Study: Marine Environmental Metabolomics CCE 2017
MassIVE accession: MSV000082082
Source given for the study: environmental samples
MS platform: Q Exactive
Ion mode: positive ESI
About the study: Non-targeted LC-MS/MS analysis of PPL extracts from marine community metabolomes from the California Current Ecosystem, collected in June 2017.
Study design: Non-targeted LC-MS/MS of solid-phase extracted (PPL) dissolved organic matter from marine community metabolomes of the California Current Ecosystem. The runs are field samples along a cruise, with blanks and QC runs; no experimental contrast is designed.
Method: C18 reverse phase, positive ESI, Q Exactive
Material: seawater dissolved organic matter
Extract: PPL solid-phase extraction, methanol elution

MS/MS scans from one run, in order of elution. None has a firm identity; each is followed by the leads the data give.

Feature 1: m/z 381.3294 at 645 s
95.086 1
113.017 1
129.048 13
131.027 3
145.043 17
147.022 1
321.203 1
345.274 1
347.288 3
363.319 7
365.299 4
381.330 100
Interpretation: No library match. No formula scored well. Precursor loses H2O to 363.319. Low-mass fragments fit 95.086 C7H11+.

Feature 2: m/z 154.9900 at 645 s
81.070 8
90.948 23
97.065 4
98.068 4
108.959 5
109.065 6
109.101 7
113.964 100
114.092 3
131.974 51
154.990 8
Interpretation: Probably not a sample metabolite as such: iron adduct ion, FeC4H7N2O+.

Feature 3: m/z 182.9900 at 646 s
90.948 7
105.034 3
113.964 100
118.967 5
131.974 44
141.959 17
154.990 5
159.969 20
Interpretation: Likely inorganic or metal-containing ion.

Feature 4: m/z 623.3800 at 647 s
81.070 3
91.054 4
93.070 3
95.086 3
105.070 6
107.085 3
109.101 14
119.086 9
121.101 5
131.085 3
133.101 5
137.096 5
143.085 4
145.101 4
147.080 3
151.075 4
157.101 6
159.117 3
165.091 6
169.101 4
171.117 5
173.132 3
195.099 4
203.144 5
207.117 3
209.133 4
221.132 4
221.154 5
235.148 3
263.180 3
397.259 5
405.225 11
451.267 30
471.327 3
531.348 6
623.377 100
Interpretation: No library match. Ranked ion formulas (unconfirmed): C35H51N4O6+, score 0.10. Low-mass fragments fit 173.132 C13H17+, 171.117 C13H15+, 169.101 C13H13+, 159.117 C12H15+, 145.101 C11H13+, 143.085 C11H11+, 137.096 C9H13O+, 133.101 C10H13+, 131.085 C10H11+, 121.101 C9H13+, 119.086 C9H11+, 109.101 C8H13+, 107.085 C8H11+, 105.070 C8H9+, 95.086 C7H11+, 93.070 C7H9+, 91.054 C7H7+, 81.070 C6H9+.

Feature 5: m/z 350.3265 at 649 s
85.101 49 C6H13+
89.060 52
99.117 6 C7H15+
107.070 5 C4H11O3+
113.133 3
133.086 17
151.097 100 C6H15O4+
185.154 14 C11H21O2+
304.260 18
333.302 20
Interpretation: [M+NH4]+ of C19H40O4; a weak lead is 2-[2-(2-tridecoxyethoxy)ethoxy]ethanol, CCCCCCCCCCCCCOCCOCCOCCO or something close to it. Likely class: Organooxygen compounds.
Ranked candidates for C19H40O4 [M+NH4]+: 0.57 2-[2-(2-tridecoxyethoxy)ethoxy]ethanol, CCCCCCCCCCCCCOCCOCCOCCO | 0.43 none of these

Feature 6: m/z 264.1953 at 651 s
125.096 2
137.047 32 C7H7NO2+•
152.071 96 C8H10NO2+
223.206 83
264.196 100 C16H26NO2+ precursor
Interpretation: C16H26NO2+; most likely C16H25NO2 as [M+H]+. No structure assigned. Likely class: Benzene and substituted derivatives. This scan alone may not settle the call.
Ranked candidates for C16H25NO2 [M+H]+: 0.26 2-ethylhexyl 4-(methylamino)benzoate, CCCCC(CC)COC(=O)c1ccc(NC)cc1 | 0.07 octan-2-yl 4-(methylamino)benzoate, CCCCCCC(C)OC(=O)c1ccc(NC)cc1 | 0.67 none of these

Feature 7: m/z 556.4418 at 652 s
85.101 19 C6H13+
87.044 6 C4H7O2+
89.060 100 C4H9O2+
97.101 3
117.091 6 C6H13O2+
133.086 58 C6H13O3+
177.112 18 C8H17O4+
257.248 7 C16H33O2+
301.274 2
371.227 3
447.349 3
539.415 12 C28H59O9+
556.443 2 C28H62NO9+ precursor
Interpretation: [M+NH4]+ of C28H58O9; a weak lead is Octaethylene glycol monododecyl ether, CCCCCCCCCCCCOCCOCCOCCOCCOCCOCCOCCOCCO or something close to it. Likely class: Organooxygen compounds.
Ranked candidates for C28H58O9 [M+NH4]+: 0.58 Octaethylene glycol monododecyl ether, CCCCCCCCCCCCOCCOCCOCCOCCOCCOCCOCCOCCO | 0.42 none of these

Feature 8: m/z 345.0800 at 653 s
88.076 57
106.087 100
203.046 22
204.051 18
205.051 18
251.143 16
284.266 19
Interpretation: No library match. No formula scored well. Low-mass fragments fit 106.087 C4H12NO2+, 88.076 C4H10NO+.
